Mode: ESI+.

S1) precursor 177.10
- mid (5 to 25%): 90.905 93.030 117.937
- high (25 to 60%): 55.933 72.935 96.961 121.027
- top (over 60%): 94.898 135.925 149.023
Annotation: Reads as inorganic or metal-containing ion. This scan alone may not settle the call. Retention 1164 s.

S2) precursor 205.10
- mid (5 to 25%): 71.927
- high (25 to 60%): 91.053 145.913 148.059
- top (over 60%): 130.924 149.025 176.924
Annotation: Reads as inorganic or metal-containing ion. This scan alone may not settle the call. Retention 1164 s.

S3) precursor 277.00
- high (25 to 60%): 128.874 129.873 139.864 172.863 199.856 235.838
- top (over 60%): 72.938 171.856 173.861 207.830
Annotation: Reads as inorganic or metal-containing ion. This scan alone may not settle the call. Retention 1165 s.

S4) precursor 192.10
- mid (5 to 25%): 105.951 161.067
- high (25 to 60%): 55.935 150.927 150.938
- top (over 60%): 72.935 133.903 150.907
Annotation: Reads as inorganic or metal-containing ion. This scan alone may not settle the call. Retention 1164 s.

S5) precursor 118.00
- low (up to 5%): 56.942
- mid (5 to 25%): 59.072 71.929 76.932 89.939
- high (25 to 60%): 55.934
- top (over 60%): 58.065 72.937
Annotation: Reads as inorganic or metal-containing ion. Retention 1164 s.

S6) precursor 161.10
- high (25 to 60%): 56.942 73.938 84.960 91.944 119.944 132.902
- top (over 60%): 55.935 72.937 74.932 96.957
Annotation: Reads as inorganic or metal-containing ion. The spectrum may be mixed. Retention 1164 s.

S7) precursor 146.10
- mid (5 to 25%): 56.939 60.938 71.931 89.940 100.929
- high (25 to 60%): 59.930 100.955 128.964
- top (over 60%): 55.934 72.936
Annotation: Reads as inorganic or metal-containing ion. Retention 1164 s.

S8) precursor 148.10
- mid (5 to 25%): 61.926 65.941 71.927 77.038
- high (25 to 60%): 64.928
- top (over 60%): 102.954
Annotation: Reads as inorganic or metal-containing ion. This scan alone may not settle the call. Retention 1164 s.

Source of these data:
Sample origin: Mus musculus
Mass spectrometer: ABI Sciex 5600 TripleTOF
Preparation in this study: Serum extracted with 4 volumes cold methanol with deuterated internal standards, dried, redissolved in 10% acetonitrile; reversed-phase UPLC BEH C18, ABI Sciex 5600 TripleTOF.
Genotype: wild type
Treatment: none (chow diet)
Material: serum
Sample: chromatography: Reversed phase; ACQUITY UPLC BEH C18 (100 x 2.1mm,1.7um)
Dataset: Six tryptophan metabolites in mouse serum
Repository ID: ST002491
